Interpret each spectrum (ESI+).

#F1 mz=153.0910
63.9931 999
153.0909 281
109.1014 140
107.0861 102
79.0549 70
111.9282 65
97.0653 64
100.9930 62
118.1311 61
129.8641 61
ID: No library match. No formula scored well. Low-mass fragments fit 109.1014 C8H13+, 107.0861 C8H11+, 97.0653 C6H9O+, 79.0549 C6H7+. RT 24 s.

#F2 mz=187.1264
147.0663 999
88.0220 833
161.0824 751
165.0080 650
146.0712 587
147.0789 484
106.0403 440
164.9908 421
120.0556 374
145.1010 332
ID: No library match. No formula scored well. RT 49 s.

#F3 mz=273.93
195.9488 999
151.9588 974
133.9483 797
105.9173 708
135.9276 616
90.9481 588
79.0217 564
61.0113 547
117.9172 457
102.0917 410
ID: Likely inorganic or metal-containing ion. Estimated probability 0.80. RT 71 s.

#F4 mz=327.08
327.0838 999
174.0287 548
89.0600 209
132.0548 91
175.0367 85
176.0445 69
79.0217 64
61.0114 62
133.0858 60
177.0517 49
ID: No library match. No formula scored well. Low-mass fragments fit 89.0600 C4H9O2+. Possible markers: 89.0600 (polyethylene glycol unit). RT 75 s.

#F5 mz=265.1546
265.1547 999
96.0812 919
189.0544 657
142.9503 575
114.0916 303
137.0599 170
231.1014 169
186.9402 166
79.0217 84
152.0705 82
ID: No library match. No formula scored well. Low-mass fragments fit 114.0916 C6H12NO+, 96.0812 C6H10N+. RT 81 s.

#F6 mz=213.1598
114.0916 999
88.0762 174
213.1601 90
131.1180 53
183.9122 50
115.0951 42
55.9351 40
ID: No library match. No formula scored well. Low-mass fragments fit 131.1180 C6H15N2O+, 114.0916 C6H12NO+, 88.0762 C4H10NO+. RT 96 s.

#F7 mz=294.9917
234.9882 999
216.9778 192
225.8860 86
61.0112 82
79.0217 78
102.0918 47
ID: Likely inorganic or metal-containing ion. Estimated probability 0.80. RT 105 s.

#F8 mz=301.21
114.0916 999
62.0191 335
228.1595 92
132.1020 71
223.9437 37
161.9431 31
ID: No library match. No formula scored well. Low-mass fragments fit 132.1020 C6H14NO2+. RT 115 s.

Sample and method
Organism or sample type: Euphorbiaceae
Instrument: Q-Exactive Plus
Preparation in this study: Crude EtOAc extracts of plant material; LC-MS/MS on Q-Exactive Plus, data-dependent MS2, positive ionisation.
Method: Q-Exactive Plus, ddMS2, positive mode
Material: plant crude extract
Setting: New Caledonia
Extract: ethyl acetate
Study: New Caledonian Euphorbiaceae part2
MassIVE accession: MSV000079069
